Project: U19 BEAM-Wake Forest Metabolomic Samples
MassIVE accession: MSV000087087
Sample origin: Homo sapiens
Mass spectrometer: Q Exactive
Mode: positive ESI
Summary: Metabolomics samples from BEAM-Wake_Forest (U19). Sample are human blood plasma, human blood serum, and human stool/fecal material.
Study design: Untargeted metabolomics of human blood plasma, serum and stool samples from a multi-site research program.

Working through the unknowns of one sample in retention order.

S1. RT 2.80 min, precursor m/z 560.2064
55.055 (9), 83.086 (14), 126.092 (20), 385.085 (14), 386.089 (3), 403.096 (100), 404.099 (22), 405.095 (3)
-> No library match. Formula candidates: C21H35N3NaO13+ (92% of fragment height). Low-mass fragments fit 126.092 C7H12NO+, 83.086 C6H11+, 55.055 C4H7+.

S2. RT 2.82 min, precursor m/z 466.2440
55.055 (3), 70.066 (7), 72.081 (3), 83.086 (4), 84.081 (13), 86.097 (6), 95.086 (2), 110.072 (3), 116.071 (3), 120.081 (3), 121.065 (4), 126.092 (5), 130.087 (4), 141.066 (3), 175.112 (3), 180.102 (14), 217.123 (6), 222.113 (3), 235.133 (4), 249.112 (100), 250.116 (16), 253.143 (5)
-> Tentative composition C24H36NO8+.
Peak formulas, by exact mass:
180.102 = C10H14NO2+
217.123 = C14H17O2+
235.133 = C14H19O3+
249.112 = C14H17O4+
253.143 = C14H21O4+
Possible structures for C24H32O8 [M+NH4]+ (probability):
C=C1C(=O)OC2C(O)CC3C(OC(=O)C(C)=CC)CC(OC(=O)C(C)=CC)C3(C)C(O)C12 (0.14)
none of these (0.86)

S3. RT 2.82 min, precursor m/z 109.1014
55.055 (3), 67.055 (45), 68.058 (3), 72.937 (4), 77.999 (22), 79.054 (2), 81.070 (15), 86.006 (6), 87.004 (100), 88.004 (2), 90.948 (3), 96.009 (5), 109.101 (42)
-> Composition C8H13+; not identified further. A better scan would help confirm this. Much of the strong signal is not assigned to this ion.

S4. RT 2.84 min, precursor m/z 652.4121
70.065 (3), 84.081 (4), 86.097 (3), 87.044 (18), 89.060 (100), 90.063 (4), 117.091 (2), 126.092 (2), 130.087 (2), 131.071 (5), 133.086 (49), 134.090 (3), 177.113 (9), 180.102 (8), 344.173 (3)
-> Likely HO-PEG14-OH, OCCOCCOCCOCCOCCOCCOCCOCCOCCOCCOCCOCCOCCOCCO (C28H58O15, [M+NH4]+).
Peak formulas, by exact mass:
87.044 = C4H7O2+
89.060 = C4H9O2+ from *CCOCCO
131.071 = C6H11O3+
133.086 = C6H13O3+ from *CCOCCOCCO
177.113 = C8H17O4+ from *CCOCCOCCOCCO
180.102 = C10H14NO2+
Possible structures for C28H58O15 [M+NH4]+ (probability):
HO-PEG14-OH, OCCOCCOCCOCCOCCOCCOCCOCCOCCOCCOCCOCCOCCOCCO (0.83)
none of these (0.17)

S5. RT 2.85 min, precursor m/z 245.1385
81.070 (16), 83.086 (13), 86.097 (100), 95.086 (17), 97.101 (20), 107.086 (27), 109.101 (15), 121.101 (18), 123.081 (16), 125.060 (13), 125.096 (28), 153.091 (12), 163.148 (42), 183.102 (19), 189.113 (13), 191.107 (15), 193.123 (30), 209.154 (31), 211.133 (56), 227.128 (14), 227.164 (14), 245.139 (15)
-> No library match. No confident formula. Precursor loses H2O to 227.128, 3 H2O to 191.107, C6H10O5 to 83.086. Low-mass fragments fit 125.096 C8H13O+, 125.060 C7H9O2+, 123.081 C8H11O+, 121.101 C9H13+, 109.101 C8H13+, 107.086 C8H11+, 97.101 C7H13+, 95.086 C7H11+, 86.097 C5H12N+, 83.086 C6H11+, 81.070 C6H9+.

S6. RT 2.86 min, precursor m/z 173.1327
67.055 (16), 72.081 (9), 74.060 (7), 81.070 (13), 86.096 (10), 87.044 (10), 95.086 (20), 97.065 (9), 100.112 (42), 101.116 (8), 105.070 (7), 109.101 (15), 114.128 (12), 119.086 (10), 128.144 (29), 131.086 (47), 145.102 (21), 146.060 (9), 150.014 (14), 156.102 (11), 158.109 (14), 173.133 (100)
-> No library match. No confident formula. Precursor loses C2H4 to 145.102, C3H6 to 131.086, C5H8 to 105.070, C6H6 to 95.086. Low-mass fragments fit 145.102 C11H13+, 131.086 C10H11+, 119.086 C9H11+, 105.070 C8H9+, 95.086 C7H11+, 81.070 C6H9+, 67.055 C5H7+.

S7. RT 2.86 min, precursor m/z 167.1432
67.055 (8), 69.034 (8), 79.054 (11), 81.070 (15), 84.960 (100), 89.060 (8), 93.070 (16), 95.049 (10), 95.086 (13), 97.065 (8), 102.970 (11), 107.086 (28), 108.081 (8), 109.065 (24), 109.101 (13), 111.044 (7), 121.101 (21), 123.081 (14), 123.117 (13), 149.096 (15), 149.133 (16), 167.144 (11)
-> Ion C11H19O+, likely [M+H]+ of C11H18O; structure open.
Peak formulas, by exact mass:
67.055 = C5H7+ loss of C6H12O
69.034 = C4H5O+ loss of C7H14
79.054 = C6H7+ loss of C5H12O
81.070 = C6H9+ loss of C5H10O
93.070 = C7H9+ loss of C4H10O
95.049 = C6H7O+ loss of C5H12
95.086 = C7H11+ loss of C4H8O
97.065 = C6H9O+ loss of C5H10
107.086 = C8H11+ loss of C3H8O
109.065 = C7H9O+ loss of C4H10
109.101 = C8H13+ loss of C3H6O
121.101 = C9H13+ loss of C2H6O
123.081 = C8H11O+ loss of C3H8
123.117 = C9H15+ loss of C2H4O
149.133 = C11H17+ loss of H2O
167.144 = C11H19O+ (precursor)

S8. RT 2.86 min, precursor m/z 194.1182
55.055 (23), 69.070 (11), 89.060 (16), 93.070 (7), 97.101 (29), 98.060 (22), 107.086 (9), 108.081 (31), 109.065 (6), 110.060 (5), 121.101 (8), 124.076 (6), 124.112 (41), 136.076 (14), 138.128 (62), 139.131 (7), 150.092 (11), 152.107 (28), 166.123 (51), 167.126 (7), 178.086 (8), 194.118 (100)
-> Tentative composition C11H16NO2+. A better scan would help confirm this.
Peak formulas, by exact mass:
55.055 = C4H7+ loss of C7H9NO2
69.070 = C5H9+ loss of C6H7NO2
93.070 = C7H9+ loss of C4H7NO2
97.101 = C7H13+ loss of C4H3NO2
98.060 = C5H8NO+ loss of C6H8O
107.086 = C8H11+ loss of C3H5NO2
108.081 = C7H10N+ loss of C4H6O2
109.065 = C7H9O+ loss of C4H7NO
110.060 = C6H8NO+ loss of C5H8O
121.101 = C9H13+ loss of C2H3NO2
124.076 = C7H10NO+ loss of C4H6O
124.112 = C8H14N+ loss of C3H2O2
136.076 = C8H10NO+ loss of C3H6O
138.128 = C9H16N+ loss of C2O2
150.092 = C9H12NO+ loss of C2H4O
152.107 = C9H14NO+ loss of C2H2O
166.123 = C10H16NO+ loss of CO
178.086 = C10H12NO2+ loss of CH4
194.118 = C11H16NO2+ (precursor)

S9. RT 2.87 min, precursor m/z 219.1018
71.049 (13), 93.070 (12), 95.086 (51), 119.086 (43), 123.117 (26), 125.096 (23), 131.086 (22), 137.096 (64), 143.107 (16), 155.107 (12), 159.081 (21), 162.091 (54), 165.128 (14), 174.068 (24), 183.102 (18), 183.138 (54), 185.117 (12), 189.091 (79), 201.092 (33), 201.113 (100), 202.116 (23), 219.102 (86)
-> Composition C13H15O3+; not identified further.
Peak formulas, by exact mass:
71.049 = C4H7O+ loss of C9H8O2
93.070 = C7H9+ loss of C6H6O3
95.086 = C7H11+ loss of C6H4O3
119.086 = C9H11+ loss of C4H4O3
131.086 = C10H11+ loss of C3H4O3
137.096 = C9H13O+ loss of C4H2O2
159.081 = C11H11O+ loss of C2H4O2
174.068 = C11H10O2+•
189.091 = C12H13O2+ loss of CH2O
201.092 = C13H13O2+ loss of H2O
219.102 = C13H15O3+ (precursor)

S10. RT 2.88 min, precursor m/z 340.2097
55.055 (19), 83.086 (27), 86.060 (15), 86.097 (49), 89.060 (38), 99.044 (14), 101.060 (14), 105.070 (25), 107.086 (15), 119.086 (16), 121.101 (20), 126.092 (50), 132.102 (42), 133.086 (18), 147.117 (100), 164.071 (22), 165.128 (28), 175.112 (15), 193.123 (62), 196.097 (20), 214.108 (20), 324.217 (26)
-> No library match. No confident formula. Low-mass fragments fit 147.117 C11H15+, 133.086 C6H13O3+, 132.102 C6H14NO2+, 126.092 C7H12NO+, 121.101 C9H13+, 119.086 C9H11+, 107.086 C8H11+, 105.070 C8H9+, 101.060 C5H9O2+, 99.044 C5H7O2+, 89.060 C4H9O2+, 86.097 C5H12N+, 86.060 C4H8NO+, 83.086 C6H11+, 55.055 C4H7+.

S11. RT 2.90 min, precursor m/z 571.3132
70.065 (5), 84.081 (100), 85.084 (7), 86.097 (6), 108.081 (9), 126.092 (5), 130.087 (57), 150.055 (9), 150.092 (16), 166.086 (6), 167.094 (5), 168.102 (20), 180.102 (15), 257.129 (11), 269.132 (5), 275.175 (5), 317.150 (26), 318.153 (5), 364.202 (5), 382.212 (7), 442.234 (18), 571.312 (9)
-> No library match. Formula candidates: C30H43N4O7+ (93% of fragment height). Low-mass fragments fit 150.092 C9H12NO+, 130.087 C6H12NO2+, 108.081 C7H10N+, 86.097 C5H12N+, 84.081 C5H10N+, 70.065 C4H8N+.

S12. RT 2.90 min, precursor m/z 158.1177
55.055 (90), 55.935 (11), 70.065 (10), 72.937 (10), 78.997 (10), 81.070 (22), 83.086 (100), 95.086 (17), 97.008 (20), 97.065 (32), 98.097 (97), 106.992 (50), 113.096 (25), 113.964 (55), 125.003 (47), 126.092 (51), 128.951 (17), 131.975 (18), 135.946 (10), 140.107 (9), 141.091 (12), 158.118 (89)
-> Ion C8H16NO2+, likely [M+H]+ of C8H15NO2; structure open.
Peak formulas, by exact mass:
55.055 = C4H7+ loss of C4H9NO2
70.065 = C4H8N+ loss of C4H8O2
81.070 = C6H9+ loss of C2H7NO2
83.086 = C6H11+ loss of C2H5NO2
95.086 = C7H11+ loss of CH5NO2
97.065 = C6H9O+ loss of C2H7NO
98.097 = C6H12N+ loss of C2H4O2
113.096 = C7H13O+ loss of CH3NO
126.092 = C7H12NO+ loss of CH4O
140.107 = C8H14NO+ loss of H2O
141.091 = C8H13O2+ loss of NH3
158.118 = C8H16NO2+ (precursor)

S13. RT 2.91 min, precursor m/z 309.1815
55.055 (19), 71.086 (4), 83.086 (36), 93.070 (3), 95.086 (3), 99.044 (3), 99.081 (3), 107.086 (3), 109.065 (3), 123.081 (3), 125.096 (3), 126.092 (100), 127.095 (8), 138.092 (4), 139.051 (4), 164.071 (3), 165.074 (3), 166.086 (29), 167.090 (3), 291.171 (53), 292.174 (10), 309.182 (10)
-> Composition C16H25N2O4+; not identified further. A better scan would help confirm this.
Peak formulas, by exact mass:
55.055 = C4H7+
83.086 = C6H11+
126.092 = C7H12NO+ loss of C9H13NO3
139.051 = C6H7N2O2+ loss of C10H18O2
166.086 = C9H12NO2+ loss of C7H13NO2
291.171 = C16H23N2O3+ loss of H2O
309.182 = C16H25N2O4+ (precursor)

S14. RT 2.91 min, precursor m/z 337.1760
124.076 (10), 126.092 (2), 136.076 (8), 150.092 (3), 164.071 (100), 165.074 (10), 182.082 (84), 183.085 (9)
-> Ion C17H25N2O5+, likely [M+H]+ of C17H24N2O5; structure open. A better scan would help confirm this.
Peak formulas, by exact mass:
124.076 = C7H10NO+
136.076 = C8H10NO+
164.071 = C9H10NO2+ loss of C8H15NO3
182.082 = C9H12NO3+ loss of C8H13NO2

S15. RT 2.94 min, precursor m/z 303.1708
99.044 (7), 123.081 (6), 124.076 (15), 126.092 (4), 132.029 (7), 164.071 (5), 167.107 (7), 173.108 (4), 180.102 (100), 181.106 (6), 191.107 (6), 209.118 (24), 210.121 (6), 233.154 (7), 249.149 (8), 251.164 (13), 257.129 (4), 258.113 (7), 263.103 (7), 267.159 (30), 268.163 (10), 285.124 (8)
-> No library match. No confident formula. Low-mass fragments fit 124.076 C7H10NO+, 123.081 C8H11O+, 99.044 C5H7O2+.
